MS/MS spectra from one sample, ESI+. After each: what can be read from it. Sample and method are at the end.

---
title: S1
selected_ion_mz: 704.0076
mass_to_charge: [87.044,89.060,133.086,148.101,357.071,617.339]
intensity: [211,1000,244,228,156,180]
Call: By mass alone: 133.086 C6H13O3+, 89.060 C4H9O2+, 87.044 C4H7O2+. Commonly read as 133.086 (polyethylene glycol unit), 89.060 (polyethylene glycol unit), though other structures fit. No formula scored well. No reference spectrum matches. tR 45 s. Energy setting: 50.

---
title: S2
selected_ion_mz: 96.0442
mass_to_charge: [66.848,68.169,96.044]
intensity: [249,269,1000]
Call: Ion formula probably C5H6NO+. May be an in-source fragment. tR 68 s. Energy setting: 50.

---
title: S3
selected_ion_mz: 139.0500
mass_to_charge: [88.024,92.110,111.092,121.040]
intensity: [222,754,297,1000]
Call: Ion C6H7N2O2+, likely [M+H]+ of C6H6N2O2; structure open. The spectrum may be mixed. tR 63 s. Energy setting: 50.

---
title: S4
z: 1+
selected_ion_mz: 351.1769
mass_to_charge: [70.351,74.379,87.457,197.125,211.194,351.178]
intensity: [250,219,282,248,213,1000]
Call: Composition C17H28NaO6+; not identified further. Another ion of the same compound would help confirm this. Some main peaks are unassigned, so the spectrum may be mixed. tR 51 s. Energy setting: 50.

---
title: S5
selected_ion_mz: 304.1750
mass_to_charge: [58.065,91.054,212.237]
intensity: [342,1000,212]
label: [null,"C7H7+",null]
Call: Ion formula probably C14H26NO6+. The spectrum may be mixed. tR 87 s. Energy setting: 50.

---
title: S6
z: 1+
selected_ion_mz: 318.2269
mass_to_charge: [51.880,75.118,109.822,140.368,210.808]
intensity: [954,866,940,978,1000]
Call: Ion formula probably C16H32NO5+. Another ion of the same compound would help confirm this. Some main peaks are unassigned, so the spectrum may be mixed. tR 50 s. Energy setting: 50.

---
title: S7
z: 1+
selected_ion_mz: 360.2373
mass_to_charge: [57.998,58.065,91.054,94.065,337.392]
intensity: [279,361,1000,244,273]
label: [null,"C3H8N+","C7H7+","C6H8N+",null]
Call: Ion formula probably C18H34NO6+. tR 52 s. Energy setting: 50.

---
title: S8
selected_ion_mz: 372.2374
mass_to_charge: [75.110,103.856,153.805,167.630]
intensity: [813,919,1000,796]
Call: Ion formula probably C19H34NO6+. Another ion of the same compound would help confirm this. Some main peaks are unassigned, so the spectrum may be mixed. The spectrum may be mixed. tR 51 s. Energy setting: 50.

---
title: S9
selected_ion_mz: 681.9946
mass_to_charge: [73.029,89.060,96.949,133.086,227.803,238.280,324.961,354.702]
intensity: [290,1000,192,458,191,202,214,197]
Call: By mass alone: 133.086 C6H13O3+, 89.060 C4H9O2+, 73.029 C3H5O2+. Commonly read as 133.086 (polyethylene glycol unit), 89.060 (polyethylene glycol unit), though other structures fit. No formula scored well. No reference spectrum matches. tR 45 s. Energy setting: 50.

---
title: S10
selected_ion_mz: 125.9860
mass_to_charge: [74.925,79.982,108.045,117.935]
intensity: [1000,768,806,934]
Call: Likely inorganic or metal-containing ion. The spectrum may be mixed. tR 61 s. Energy setting: 50.

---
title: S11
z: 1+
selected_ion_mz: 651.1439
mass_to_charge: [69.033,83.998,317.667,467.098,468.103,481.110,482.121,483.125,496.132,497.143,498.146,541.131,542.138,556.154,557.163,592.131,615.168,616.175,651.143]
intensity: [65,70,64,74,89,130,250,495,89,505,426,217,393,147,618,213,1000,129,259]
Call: Losses from the precursor: HCl to 615.168. By mass alone: 69.033 C4H5O+. No formula scored well. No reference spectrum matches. tR 97 s. Energy setting: 50.

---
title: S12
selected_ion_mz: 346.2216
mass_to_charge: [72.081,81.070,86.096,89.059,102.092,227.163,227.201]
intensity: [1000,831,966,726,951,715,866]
label: ["C4H10N+","C6H9+","C5H12N+","C4H9O2+","C5H12NO+","C13H23O3+",null]
Call: Ion formula probably C17H32NO6+. The spectrum may be mixed. tR 55 s. Energy setting: 50.
Structure candidates for C17H31NO6 [M+H]+, most likely first: CN(C)CCCOC1C(C2COC(C)(C)O2)OC2OC(C)(C)OC21: 0.17; none of these: 0.83

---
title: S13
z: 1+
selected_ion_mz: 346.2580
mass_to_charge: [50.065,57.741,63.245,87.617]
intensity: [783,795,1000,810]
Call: Ion formula probably C18H36NO5+. Another ion of the same compound would help confirm this. Some main peaks are unassigned, so the spectrum may be mixed. The spectrum may be mixed. tR 50 s. Energy setting: 50.

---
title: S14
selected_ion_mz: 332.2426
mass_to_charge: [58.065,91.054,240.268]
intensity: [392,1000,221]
label: ["C3H8N+","C7H7+",null]
Call: Ion formula probably C17H34NO5+. The spectrum may be mixed. tR 50 s. Energy setting: 50.

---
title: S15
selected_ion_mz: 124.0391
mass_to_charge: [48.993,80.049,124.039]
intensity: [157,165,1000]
label: [null,"C5H6N+ (loss of CO2)","C6H6NO2+ (precursor)"]
Call: Ion C6H6NO2+, likely [M+H]+ of C6H5NO2; structure open. This scan alone may not settle the call. The spectrum may be mixed. tR 62 s. Energy setting: 50.
Structure candidates, most likely first: nicotinic acid, O=C(O)c1cccnc1 as [M+H]+: 0.39; Isonicotinic acid, O=C(O)c1ccncc1 as [M+H]+: 0.06; pyridin-1-ium-1-carboxylic acid, O=C(O)[n+]1ccccc1 as [M]+: 0.06; none of these: 0.49

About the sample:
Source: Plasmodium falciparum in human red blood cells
Mass spectrometer: Thermo Orbitrap Exploris 240
Health: infected
Treatment: vehicle (DMSO)
Strain: PfD7-GFP
Material: red blood cells
Time: 12 h
Run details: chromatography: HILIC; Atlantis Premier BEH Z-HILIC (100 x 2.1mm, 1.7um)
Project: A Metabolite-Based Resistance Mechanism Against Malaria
